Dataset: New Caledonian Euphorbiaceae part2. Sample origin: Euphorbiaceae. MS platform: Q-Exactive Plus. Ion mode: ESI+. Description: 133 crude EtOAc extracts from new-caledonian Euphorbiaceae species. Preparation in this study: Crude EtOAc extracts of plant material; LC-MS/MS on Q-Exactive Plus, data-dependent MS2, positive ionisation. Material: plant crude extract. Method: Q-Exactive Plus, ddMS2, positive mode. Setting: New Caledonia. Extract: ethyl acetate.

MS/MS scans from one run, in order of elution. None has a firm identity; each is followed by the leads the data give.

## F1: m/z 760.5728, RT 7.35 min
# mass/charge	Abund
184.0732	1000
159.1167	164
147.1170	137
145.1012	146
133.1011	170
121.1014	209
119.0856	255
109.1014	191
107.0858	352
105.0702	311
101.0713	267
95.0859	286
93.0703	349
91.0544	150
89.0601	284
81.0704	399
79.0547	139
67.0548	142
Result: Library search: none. No confident formula. Low-mass fragments fit 159.1167 C12H15+, 147.1170 C11H15+, 145.1012 C11H13+, 119.0856 C9H11+, 109.1014 C8H13+, 107.0858 C8H11+, 105.0702 C8H9+, 101.0713 C4H9N2O+, 95.0859 C7H11+, 93.0703 C7H9+, 91.0544 C7H7+, 89.0601 C4H9O2+, 81.0704 C6H9+, 79.0547 C6H7+.

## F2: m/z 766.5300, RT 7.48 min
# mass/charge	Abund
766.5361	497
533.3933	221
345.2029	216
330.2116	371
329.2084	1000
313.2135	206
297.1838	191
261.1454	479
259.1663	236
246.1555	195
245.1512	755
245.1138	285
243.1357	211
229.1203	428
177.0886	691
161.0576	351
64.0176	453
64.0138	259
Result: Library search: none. No confident formula.

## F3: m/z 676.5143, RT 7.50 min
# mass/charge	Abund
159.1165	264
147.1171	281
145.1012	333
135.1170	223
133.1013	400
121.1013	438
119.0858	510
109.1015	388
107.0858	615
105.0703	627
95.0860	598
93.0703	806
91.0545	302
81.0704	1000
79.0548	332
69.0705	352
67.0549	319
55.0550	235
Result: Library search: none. No confident formula. Low-mass fragments fit 147.1171 C11H15+, 145.1012 C11H13+, 119.0858 C9H11+, 109.1015 C8H13+, 107.0858 C8H11+, 105.0703 C8H9+, 95.0860 C7H11+, 93.0703 C7H9+, 91.0545 C7H7+, 81.0704 C6H9+, 79.0548 C6H7+.

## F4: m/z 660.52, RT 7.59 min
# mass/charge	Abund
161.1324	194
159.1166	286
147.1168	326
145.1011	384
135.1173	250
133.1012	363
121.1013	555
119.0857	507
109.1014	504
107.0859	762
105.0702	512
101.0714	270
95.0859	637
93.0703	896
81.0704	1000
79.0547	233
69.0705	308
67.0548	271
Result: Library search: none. No confident formula. Low-mass fragments fit 161.1324 C12H17+, 147.1168 C11H15+, 145.1011 C11H13+, 119.0857 C9H11+, 109.1014 C8H13+, 107.0859 C8H11+, 105.0702 C8H9+, 101.0714 C4H9N2O+, 95.0859 C7H11+, 93.0703 C7H9+, 81.0704 C6H9+, 79.0547 C6H7+.

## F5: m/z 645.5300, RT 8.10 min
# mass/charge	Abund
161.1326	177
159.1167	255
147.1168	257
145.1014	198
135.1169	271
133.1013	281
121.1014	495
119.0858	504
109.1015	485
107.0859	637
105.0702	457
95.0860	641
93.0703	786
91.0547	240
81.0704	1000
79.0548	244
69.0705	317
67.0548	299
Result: Ion C40H70NO5+, likely [M+NH4]+ of C40H66O5; structure open. The selected precursor is its M+1 isotope peak.

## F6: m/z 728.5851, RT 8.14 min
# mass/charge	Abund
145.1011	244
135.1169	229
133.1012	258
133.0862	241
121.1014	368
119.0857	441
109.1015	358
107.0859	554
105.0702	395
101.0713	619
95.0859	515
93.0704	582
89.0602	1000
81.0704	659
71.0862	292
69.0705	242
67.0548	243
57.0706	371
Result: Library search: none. No confident formula. Low-mass fragments fit 145.1011 C11H13+, 119.0857 C9H11+, 109.1015 C8H13+, 107.0859 C8H11+, 105.0702 C8H9+, 101.0713 C4H9N2O+, 95.0859 C7H11+, 93.0704 C7H9+, 89.0602 C4H9O2+, 81.0704 C6H9+.

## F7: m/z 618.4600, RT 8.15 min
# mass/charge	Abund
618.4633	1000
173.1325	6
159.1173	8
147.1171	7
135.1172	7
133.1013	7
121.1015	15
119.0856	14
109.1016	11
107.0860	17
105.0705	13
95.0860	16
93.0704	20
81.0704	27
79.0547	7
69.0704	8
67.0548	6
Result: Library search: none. No confident formula. Low-mass fragments fit 173.1325 C13H17+, 159.1173 C12H15+, 147.1171 C11H15+, 119.0856 C9H11+, 109.1016 C8H13+, 107.0860 C8H11+, 95.0860 C7H11+, 93.0704 C7H9+, 81.0704 C6H9+, 79.0547 C6H7+, 69.0704 C5H9+.

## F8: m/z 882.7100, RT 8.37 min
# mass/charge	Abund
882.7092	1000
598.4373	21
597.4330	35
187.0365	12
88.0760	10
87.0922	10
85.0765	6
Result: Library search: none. No confident formula. Low-mass fragments fit 88.0760 C4H10NO+, 87.0922 C4H11N2+, 85.0765 C4H9N2+.
